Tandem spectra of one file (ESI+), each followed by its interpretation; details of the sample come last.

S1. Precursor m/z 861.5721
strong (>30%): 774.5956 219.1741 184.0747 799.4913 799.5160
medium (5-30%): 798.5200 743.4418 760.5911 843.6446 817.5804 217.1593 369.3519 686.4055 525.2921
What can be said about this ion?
Tentative composition C48H82N2O9P+. Estimated probability 0.58. Retention 6.6 min.
Fragment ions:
  184.0747 C5H15NO4P+
  217.1593 C15H21O+
  219.1741 C15H23O+
  369.3519 C27H45+
  525.2921 C23H46N2O9P+
  686.4055 C38H59N2O7P+•
  760.5911 C45H81N2O5P+•
  798.5200 C47H75O8P+•
  799.5160 C46H74NO8P+•

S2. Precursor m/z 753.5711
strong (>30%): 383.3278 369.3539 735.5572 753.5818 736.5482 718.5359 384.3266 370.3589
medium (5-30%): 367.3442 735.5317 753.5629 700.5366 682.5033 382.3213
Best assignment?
Mass differences fit NH3 to 736.5482, H2O + NH3 to 718.5359. Retention 5.3 min.

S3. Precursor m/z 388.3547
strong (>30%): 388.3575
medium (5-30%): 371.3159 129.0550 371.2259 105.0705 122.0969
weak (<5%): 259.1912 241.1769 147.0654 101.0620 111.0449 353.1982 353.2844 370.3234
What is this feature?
By mass alone: 122.0969 C8H12N+, 111.0449 C6H7O2+, 105.0705 C8H9+. Retention 4.9 min.

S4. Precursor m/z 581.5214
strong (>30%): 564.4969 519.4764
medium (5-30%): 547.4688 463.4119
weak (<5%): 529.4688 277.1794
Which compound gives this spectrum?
Candidate ion formulas, none certain: C35H69N2O4+ (score 0.75, explains 59%); C33H70N2NaO4+ (score 0.12, explains 73%). Assuming C35H69N2O4+: main product ions: 564.4969 C35H66NO4+, 519.4764 C34H63O3+, 277.1794 C17H25O3+. Mass differences fit NH3 to 564.4969. Retention 6.2 min.

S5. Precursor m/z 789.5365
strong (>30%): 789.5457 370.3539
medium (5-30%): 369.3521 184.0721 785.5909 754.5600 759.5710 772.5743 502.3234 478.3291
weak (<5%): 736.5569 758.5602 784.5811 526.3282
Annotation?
A weak lead: PS 35:3, C41H74NO10P, [M+NH4]+. Estimated probability 0.61. Retention 6.3 min.
Fragment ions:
  369.3521 C27H45+
  478.3291 C24H49NO6P+
  526.3282 C28H49NO6P+
  789.5457 C41H78N2O10P+ precursor

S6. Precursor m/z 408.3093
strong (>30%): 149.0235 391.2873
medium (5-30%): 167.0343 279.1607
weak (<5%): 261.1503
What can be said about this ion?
Likely formula C24H38O4 ([M+NH4]+, ion C24H42NO4+). Class: Benzene and substituted derivatives. Estimated probability 0.87. Retention 5.0 min.
Possible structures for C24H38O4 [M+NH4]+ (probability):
  Bis(2-ethylhexyl) terephthalate, CCCCC(CC)COC(=O)c1ccc(C(=O)OCC(CC)CCCC)cc1 (0.30)
  bis(2-ethylhexyl) benzene-1,3-dicarboxylate, CCCCC(CC)COC(=O)c1cccc(C(=O)OCC(CC)CCCC)c1 (0.09)
  dioctyl benzene-1,4-dicarboxylate, CCCCCCCCOC(=O)c1ccc(C(=O)OCCCCCCCC)cc1 (0.06)
  bis(6-methylheptyl) benzene-1,3-dicarboxylate, CC(C)CCCCCOC(=O)c1cccc(C(=O)OCCCCCC(C)C)c1 (0.04)
  dioctyl benzene-1,3-dicarboxylate, CCCCCCCCOC(=O)c1cccc(C(=O)OCCCCCCCC)c1 (0.04)
  none of these (0.47)
Fragment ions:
  149.0235 C8H5O3+
  167.0343 C8H7O4+
  279.1607 C16H23O4+
  391.2873 C24H39O4+

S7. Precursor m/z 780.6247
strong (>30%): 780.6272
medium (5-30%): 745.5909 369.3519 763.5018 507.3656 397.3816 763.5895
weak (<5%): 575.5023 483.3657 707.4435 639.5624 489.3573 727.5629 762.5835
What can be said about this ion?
Mass differences fit H2O + NH3 to 745.5909. Retention 7.3 min.

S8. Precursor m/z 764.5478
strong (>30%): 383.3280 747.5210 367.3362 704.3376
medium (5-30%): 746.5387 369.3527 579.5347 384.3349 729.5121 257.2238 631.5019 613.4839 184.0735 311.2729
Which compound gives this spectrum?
Mass differences fit NH3 to 747.5210, H2O to 746.5387, H2O + NH3 to 729.5121. Retention 5.2 min.

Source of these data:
Organism or sample type: Rattus norvegicus
Genotype: high capacity runner
Method: reversed phase LC-QTOF
Material: plasma
Feeding state: Fast
Time: 52 weeks of diet
Treatment: caloric restriction 40%
Title: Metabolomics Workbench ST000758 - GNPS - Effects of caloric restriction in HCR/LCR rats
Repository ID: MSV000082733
